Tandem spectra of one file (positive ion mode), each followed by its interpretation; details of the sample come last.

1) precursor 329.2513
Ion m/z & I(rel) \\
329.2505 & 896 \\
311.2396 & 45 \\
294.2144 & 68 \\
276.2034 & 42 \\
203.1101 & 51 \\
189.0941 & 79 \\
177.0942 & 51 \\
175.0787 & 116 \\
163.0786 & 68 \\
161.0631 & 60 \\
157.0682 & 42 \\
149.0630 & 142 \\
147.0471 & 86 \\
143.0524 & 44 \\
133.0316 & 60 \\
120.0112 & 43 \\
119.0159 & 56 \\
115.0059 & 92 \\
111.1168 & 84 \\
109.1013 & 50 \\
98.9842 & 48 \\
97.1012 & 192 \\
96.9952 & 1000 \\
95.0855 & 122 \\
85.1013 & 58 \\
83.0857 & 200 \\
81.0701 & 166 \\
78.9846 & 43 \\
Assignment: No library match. Formula: undetermined. By mass alone: 111.1168 C8H15+, 97.1012 C7H13+, 85.1013 C6H13+, 83.0857 C6H11+, 81.0701 C6H9+. RT = 10.4 min

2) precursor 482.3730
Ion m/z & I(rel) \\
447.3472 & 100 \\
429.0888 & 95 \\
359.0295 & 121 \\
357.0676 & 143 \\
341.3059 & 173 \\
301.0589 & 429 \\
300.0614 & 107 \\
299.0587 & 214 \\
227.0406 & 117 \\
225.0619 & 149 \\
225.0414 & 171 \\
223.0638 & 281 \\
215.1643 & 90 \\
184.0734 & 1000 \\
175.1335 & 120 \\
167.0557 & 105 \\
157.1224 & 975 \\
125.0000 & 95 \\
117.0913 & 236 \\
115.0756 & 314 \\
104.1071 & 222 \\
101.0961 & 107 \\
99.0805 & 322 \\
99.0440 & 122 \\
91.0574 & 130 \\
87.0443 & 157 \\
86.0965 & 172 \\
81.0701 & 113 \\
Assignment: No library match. Formula: undetermined. By mass alone: 104.1071 C5H14NO+, 87.0443 C4H7O2+, 86.0965 C5H12N+, 81.0701 C6H9+. Often a marker: 104.1071 (choline); isomers are possible. RT = 10.5 min

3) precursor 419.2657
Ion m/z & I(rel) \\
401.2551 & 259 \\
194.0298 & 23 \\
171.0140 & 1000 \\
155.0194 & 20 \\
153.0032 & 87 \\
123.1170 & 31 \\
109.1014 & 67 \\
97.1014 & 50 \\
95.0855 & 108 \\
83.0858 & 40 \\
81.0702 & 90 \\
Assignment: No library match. Formula candidates: C22H35N4O4+, score 0.29. Losses from the precursor: H2O to 401.2551. By mass alone: 109.1014 C8H13+, 97.1014 C7H13+, 81.0702 C6H9+. RT = 10.5 min

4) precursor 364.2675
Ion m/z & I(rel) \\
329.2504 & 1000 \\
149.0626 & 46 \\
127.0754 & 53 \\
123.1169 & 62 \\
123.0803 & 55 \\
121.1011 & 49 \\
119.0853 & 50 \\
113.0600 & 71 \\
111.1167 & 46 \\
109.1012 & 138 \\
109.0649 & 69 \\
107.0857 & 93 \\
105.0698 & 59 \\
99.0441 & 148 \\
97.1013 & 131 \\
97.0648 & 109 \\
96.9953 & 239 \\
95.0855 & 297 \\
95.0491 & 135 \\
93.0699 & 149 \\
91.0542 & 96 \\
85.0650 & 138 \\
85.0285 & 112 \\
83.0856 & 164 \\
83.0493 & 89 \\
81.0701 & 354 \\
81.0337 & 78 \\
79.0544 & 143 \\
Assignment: Best ion formula, uncertain: C18H38NO6+. This ion alone may not settle the call. RT = 10.5 min.
Assigned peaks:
- 127.0754 C7H11O2+
- 123.1169 C9H15+
- 123.0803 C8H11O+
- 121.1011 C9H13+
- 119.0853 C9H11+
- 113.0600 C6H9O2+
- 111.1167 C8H15+
- 109.1012 C8H13+
- 109.0649 C7H9O+
- 107.0857 C8H11+
- 105.0698 C8H9+
- 99.0441 C5H7O2+
- 97.1013 C7H13+
- 97.0648 C6H9O+
- 95.0855 C7H11+
- 95.0491 C6H7O+
- 93.0699 C7H9+
- 91.0542 C7H7+
- 85.0650 C5H9O+
- 85.0285 C4H5O2+
- 83.0856 C6H11+
- 83.0493 C5H7O+
- 81.0701 C6H9+
- 81.0337 C5H5O+
- 79.0544 C6H7+

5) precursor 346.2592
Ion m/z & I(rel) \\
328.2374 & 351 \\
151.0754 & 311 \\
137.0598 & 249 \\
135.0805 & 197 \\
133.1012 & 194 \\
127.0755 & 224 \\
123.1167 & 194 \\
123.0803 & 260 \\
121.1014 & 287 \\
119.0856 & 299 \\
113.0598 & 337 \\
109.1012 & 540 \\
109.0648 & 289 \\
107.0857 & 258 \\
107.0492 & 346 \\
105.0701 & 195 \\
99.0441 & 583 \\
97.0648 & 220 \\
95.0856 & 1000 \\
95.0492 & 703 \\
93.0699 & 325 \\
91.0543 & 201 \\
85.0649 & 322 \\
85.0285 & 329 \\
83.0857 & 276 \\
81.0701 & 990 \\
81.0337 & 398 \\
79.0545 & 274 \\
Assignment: C18H36NO5+; most likely C18H32O5 as [M+NH4]+. No structure assigned. RT = 10.5 min.
Assigned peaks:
- 151.0754 C9H11O2+
- 137.0598 C8H9O2+
- 135.0805 C9H11O+
- 133.1012 C10H13+
- 127.0755 C7H11O2+
- 123.1167 C9H15+
- 123.0803 C8H11O+
- 121.1014 C9H13+
- 119.0856 C9H11+
- 113.0598 C6H9O2+
- 109.1012 C8H13+
- 109.0648 C7H9O+
- 107.0857 C8H11+
- 107.0492 C7H7O+
- 105.0701 C8H9+
- 99.0441 C5H7O2+
- 97.0648 C6H9O+
- 95.0856 C7H11+
- 95.0492 C6H7O+
- 93.0699 C7H9+
- 91.0543 C7H7+
- 85.0649 C5H9O+
- 85.0285 C4H5O2+
- 83.0857 C6H11+
- 81.0701 C6H9+
- 81.0337 C5H5O+
- 79.0545 C6H7+

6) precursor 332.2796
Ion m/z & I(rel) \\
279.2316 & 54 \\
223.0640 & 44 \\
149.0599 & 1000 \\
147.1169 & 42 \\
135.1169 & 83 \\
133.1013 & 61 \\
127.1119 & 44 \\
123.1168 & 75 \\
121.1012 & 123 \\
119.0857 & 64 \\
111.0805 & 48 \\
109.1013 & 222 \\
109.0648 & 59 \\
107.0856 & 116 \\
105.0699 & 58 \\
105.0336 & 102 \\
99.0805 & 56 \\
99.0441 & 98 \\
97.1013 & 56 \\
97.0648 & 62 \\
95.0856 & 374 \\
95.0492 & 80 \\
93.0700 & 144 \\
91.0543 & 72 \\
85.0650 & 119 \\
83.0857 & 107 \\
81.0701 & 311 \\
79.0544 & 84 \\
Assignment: C18H38NO4+; most likely C18H34O4 as [M+NH4]+. No structure assigned. RT = 10.5 min.
Assigned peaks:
- 279.2316 C18H31O2+ loss of 2 H2O + NH3
- 147.1169 C11H15+
- 135.1169 C10H15+
- 133.1013 C10H13+
- 127.1119 C8H15O+
- 123.1168 C9H15+
- 121.1012 C9H13+
- 119.0857 C9H11+
- 111.0805 C7H11O+
- 109.1013 C8H13+
- 109.0648 C7H9O+
- 107.0856 C8H11+
- 105.0699 C8H9+
- 105.0336 C7H5O+
- 99.0805 C6H11O+
- 99.0441 C5H7O2+
- 97.1013 C7H13+
- 97.0648 C6H9O+
- 95.0856 C7H11+
- 95.0492 C6H7O+
- 93.0700 C7H9+
- 91.0543 C7H7+
- 85.0650 C5H9O+
- 83.0857 C6H11+
- 81.0701 C6H9+
- 79.0544 C6H7+

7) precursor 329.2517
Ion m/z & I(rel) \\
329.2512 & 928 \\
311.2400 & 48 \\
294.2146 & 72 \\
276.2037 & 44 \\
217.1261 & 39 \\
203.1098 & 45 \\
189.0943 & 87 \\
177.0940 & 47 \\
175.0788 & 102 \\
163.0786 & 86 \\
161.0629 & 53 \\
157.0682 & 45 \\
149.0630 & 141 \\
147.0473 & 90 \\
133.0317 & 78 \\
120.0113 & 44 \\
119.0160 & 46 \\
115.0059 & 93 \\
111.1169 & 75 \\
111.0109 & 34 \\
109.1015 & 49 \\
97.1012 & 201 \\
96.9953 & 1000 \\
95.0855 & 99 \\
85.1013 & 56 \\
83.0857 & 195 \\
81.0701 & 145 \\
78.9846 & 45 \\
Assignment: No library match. Formula: undetermined. By mass alone: 111.1169 C8H15+, 97.1012 C7H13+, 85.1013 C6H13+, 83.0857 C6H11+, 81.0701 C6H9+. RT = 10.5 min

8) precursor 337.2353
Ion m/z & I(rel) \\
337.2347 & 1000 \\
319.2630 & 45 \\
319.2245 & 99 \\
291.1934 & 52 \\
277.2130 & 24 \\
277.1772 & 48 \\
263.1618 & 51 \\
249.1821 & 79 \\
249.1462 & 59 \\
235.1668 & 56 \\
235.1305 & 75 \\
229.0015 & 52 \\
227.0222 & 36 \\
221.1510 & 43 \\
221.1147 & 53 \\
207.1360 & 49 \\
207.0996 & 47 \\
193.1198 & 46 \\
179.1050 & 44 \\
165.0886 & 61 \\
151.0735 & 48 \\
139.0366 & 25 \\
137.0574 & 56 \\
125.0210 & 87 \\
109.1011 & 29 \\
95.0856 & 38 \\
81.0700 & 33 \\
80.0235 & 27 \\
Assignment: Best ion formula, uncertain: C18H34NaO4+. A better scan would help confirm this. RT = 10.4 min.
Assigned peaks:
- 337.2347 C18H34NaO4+ (precursor)
- 319.2245 C18H32NaO3+ loss of H2O
- 291.1934 C16H28NaO3+ loss of C2H6O
- 277.2130 C16H30NaO2+ loss of C2H4O2
- 277.1772 C15H26NaO3+ loss of C3H8O
- 263.1618 C14H24NaO3+ loss of C4H10O
- 249.1821 C14H26NaO2+ loss of C4H8O2
- 249.1462 C13H22NaO3+ loss of C5H12O
- 235.1668 C13H24NaO2+
- 235.1305 C12H20NaO3+
- 221.1510 C12H22NaO2+
- 221.1147 C11H18NaO3+
- 207.1360 C11H20NaO2+
- 207.0996 C10H16NaO3+
- 193.1198 C10H18NaO2+
- 179.1050 C9H16NaO2+
- 165.0886 C8H14NaO2+
- 151.0735 C7H12NaO2+
- 139.0366 C5H8NaO3+
- 137.0574 C6H10NaO2+
- 125.0210 C4H6NaO3+
- 109.1011 C8H13+
- 95.0856 C7H11+
- 81.0700 C6H9+

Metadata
Run details: blank injection
